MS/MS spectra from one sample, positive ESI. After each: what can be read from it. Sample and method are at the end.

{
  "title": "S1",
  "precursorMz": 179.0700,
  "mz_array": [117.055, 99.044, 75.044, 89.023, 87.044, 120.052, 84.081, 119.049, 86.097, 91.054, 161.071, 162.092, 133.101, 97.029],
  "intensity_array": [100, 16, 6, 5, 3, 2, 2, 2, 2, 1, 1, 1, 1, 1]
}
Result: Ion formula probably C10H11O3+. May be an in-source fragment. Eluted at 38 s.

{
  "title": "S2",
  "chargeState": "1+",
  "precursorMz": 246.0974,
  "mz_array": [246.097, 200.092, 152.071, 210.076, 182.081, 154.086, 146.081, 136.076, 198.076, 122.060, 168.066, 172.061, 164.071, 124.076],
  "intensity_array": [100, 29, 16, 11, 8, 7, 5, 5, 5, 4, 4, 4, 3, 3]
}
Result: Tentatively Mycosporine glycine, COC1=C(NCC(=O)O)CC(O)(CO)CC1=O (C10H15NO6, [M+H]+). Eluted at 51 s.
Chance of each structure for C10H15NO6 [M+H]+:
- 53% Mycosporine glycine, COC1=C(NCC(=O)O)CC(O)(CO)CC1=O
- 47% other
Assigned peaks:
- 246.097 C10H16NO6+ (precursor)
- 210.076 C10H12NO4+ (loss of 2 H2O)
- 200.092 C9H14NO4+ (loss of CH2O2)
- 198.076 C9H12NO4+ (loss of CH4O2)
- 182.081 C9H12NO3+ (loss of CH2O2 + H2O)
- 172.061 C7H10NO4+ (loss of C3H6O2)
- 168.066 C8H10NO3+ (loss of C2H6O3)
- 164.071 C9H10NO2+ (loss of CH6O4)
- 154.086 C8H12NO2+ (loss of C2H4O4)
- 152.071 C8H10NO2+ (loss of C2H6O4)
- 146.081 C6H12NO3+
- 136.076 C8H10NO+
- 124.076 C7H10NO+
- 122.060 C7H8NO+

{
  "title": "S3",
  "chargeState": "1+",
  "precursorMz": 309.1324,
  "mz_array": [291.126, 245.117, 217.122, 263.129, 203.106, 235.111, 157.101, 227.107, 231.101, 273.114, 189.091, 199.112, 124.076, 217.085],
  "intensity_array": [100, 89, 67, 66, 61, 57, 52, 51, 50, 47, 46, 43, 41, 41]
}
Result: Composition C16H21O6+; not identified further. Eluted at 261 s.
Assigned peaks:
- 245.117 C15H17O3+ (loss of CH2O2 + H2O)
- 231.101 C14H15O3+ (loss of C2H6O3)
- 227.107 C15H15O2+ (loss of CH6O4)
- 217.122 C14H17O2+ (loss of C2H4O4)
- 217.085 C13H13O3+ (loss of C3H8O3)
- 203.106 C13H15O2+
- 199.112 C14H15O+
- 189.091 C12H13O2+
- 157.101 C12H13+

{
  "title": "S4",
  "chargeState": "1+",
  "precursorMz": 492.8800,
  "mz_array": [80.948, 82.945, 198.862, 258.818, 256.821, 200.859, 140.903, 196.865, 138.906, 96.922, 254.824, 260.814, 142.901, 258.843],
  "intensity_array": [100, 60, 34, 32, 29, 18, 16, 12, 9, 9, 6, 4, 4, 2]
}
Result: Reads as inorganic or metal-containing ion. Eluted at 36 s.

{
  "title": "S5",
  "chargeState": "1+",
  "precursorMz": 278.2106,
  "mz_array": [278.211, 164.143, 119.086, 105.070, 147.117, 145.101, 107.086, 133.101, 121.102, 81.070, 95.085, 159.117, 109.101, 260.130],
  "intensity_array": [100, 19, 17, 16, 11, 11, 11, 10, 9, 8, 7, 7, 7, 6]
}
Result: Ion C17H28NO2+, likely [M+H]+ of C17H27NO2; structure open. Eluted at 370 s.
Assigned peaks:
- 278.211 C17H28NO2+ (precursor)
- 164.143 C11H18N+
- 159.117 C12H15+
- 147.117 C11H15+
- 121.102 C9H13+
- 119.086 C9H11+
- 109.101 C8H13+
- 107.086 C8H11+
- 105.070 C8H9+
- 95.085 C7H11+
- 81.070 C6H9+

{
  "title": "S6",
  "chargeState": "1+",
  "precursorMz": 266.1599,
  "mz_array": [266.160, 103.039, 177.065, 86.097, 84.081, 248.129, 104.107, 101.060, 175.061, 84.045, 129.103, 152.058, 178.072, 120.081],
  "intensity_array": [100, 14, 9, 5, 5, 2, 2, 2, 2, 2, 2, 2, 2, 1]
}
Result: Precursor loses C6H10O5 to 104.107, C6H12O6 to 86.097. Fragments with one fitting formula: 129.103 C6H13N2O+, 104.107 C5H14NO+, 103.039 C4H7O3+, 101.060 C5H9O2+, 86.097 C5H12N+, 84.081 C5H10N+. Possible markers: 104.107 (choline), 86.097 (leucine or isoleucine immonium), 84.081 (lysine or pipecolate immonium). Eluted at 52 s.

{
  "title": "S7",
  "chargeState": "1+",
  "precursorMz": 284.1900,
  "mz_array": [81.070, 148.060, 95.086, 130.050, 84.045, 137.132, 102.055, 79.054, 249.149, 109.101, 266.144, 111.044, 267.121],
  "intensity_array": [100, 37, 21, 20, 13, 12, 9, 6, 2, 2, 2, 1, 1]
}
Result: Fragments with one fitting formula: 137.132 C10H17+, 95.086 C7H11+, 84.045 C4H6NO+, 81.070 C6H9+, 79.054 C6H7+. Eluted at 340 s.

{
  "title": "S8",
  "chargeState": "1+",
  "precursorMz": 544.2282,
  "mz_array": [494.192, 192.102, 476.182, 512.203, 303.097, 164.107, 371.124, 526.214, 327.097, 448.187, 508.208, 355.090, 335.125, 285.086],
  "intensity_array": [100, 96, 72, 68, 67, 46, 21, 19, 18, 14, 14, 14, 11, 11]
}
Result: Ion C27H34N3O9+, likely [M+H]+ of C27H33N3O9; structure open. Eluted at 349 s.
Assigned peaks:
- 512.203 C26H30N3O8+ (loss of CH4O)
- 508.208 C27H30N3O7+ (loss of 2 H2O)
- 494.192 C26H28N3O7+ (loss of CH6O2)
- 476.182 C26H26N3O6+ (loss of CH8O3)
- 448.187 C25H26N3O5+ (loss of C2H8O4)
- 371.124 C19H19N2O6+
- 355.090 C15H17NO9+•
- 335.125 C16H19N2O6+
- 327.097 C17H15N2O5+
- 303.097 C15H15N2O5+
- 192.102 C11H14NO2+
- 164.107 C10H14NO+

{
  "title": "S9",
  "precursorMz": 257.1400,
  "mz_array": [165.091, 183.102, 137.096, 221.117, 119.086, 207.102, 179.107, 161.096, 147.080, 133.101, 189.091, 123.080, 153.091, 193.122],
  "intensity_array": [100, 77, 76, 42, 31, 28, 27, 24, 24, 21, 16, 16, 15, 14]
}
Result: Fragments with one fitting formula: 137.096 C9H13O+, 123.080 C8H11O+, 119.086 C9H11+. Eluted at 274 s.

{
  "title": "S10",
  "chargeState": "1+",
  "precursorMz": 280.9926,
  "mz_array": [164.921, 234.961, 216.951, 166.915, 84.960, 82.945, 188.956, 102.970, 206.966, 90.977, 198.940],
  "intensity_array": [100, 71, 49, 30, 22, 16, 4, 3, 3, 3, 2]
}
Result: Reads as inorganic or metal-containing ion. Eluted at 35 s.

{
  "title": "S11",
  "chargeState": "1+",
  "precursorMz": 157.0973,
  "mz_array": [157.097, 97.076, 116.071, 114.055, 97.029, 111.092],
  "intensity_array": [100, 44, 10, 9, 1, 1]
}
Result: Ion C7H13N2O2+, likely [M+H]+ of C7H12N2O2; structure open. Eluted at 41 s.
Chance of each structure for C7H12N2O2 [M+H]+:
- 20% methyl 2-methyl-1,4,5,6-tetrahydropyrimidine-6-carboxylate, COC(=O)C1CCN=C(C)N1
- 80% other
Assigned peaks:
- 157.097 C7H13N2O2+ (precursor)
- 116.071 C5H10NO2+ (loss of C2H3N)
- 114.055 C5H8NO2+ (loss of C2H5N)
- 97.076 C5H9N2+ (loss of C2H4O2)

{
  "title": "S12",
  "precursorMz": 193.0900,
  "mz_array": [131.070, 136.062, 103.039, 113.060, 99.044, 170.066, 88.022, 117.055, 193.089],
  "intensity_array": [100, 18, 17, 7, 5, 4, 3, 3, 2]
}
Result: Ion C8H17O3S+, likely [M]+ of C8H17O3S; structure open. Eluted at 51 s.
Chance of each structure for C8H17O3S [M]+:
- 14% COC(=O)CC(O)CC[S+](C)C (in silico)
- 86% other
Assigned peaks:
- 193.089 C8H17O3S+ (precursor)
- 131.070 C6H11O3+ (loss of C2H6S)
- 113.060 C6H9O2+ (loss of C2H8OS)
- 103.039 C4H7O3+ (loss of C4H10S)
- 99.044 C5H7O2+ (loss of C3H10OS)

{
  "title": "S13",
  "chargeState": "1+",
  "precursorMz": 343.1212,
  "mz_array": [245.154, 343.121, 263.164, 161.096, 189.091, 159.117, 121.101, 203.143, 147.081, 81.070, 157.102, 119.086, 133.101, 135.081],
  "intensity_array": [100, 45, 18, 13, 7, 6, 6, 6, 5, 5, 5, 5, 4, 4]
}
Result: Ion C16H23O6S+, likely [M+H]+ of C16H22O6S; structure open. Eluted at 368 s.
Assigned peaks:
- 343.121 C16H23O6S+ (precursor)
- 263.164 C16H23O3+ (loss of SO3)
- 245.154 C16H21O2+ (loss of H2O4S)
- 203.143 C14H19O+
- 189.091 C12H13O2+
- 161.096 C11H13O+
- 159.117 C12H15+
- 157.102 C12H13+
- 147.081 C10H11O+
- 121.101 C9H13+
- 119.086 C9H11+
- 81.070 C6H9+

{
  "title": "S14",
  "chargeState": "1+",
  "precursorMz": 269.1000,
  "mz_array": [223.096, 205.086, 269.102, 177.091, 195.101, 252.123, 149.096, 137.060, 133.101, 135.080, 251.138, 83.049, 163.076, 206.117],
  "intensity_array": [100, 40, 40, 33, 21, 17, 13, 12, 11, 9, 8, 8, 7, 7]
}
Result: Fragments with one fitting formula: 149.096 C10H13O+, 135.080 C9H11O+, 83.049 C5H7O+. Eluted at 216 s.

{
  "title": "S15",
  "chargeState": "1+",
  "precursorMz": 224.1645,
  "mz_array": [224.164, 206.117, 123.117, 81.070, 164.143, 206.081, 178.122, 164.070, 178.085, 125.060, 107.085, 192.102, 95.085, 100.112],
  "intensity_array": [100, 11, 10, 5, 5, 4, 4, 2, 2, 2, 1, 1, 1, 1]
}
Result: Ion formula probably C13H22NO2+. Eluted at 204 s.
Assigned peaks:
- 224.164 C13H22NO2+ (precursor)
- 178.122 C11H16NO+ (loss of C2H6O)
- 164.143 C11H18N+ (loss of C2H4O2)
- 125.060 C7H9O2+ (loss of C6H13N)
- 123.117 C9H15+
- 107.085 C8H11+
- 100.112 C6H14N+
- 95.085 C7H11+
- 81.070 C6H9+

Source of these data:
Source given for the study: environmental samples
Instrument: Q Exactive
Preparation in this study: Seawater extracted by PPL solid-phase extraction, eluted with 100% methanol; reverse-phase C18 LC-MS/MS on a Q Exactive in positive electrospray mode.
Latitude and longitude as deposited: 34.85 N, 121.59 W
Method: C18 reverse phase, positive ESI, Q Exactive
Material: seawater dissolved organic matter
Extract: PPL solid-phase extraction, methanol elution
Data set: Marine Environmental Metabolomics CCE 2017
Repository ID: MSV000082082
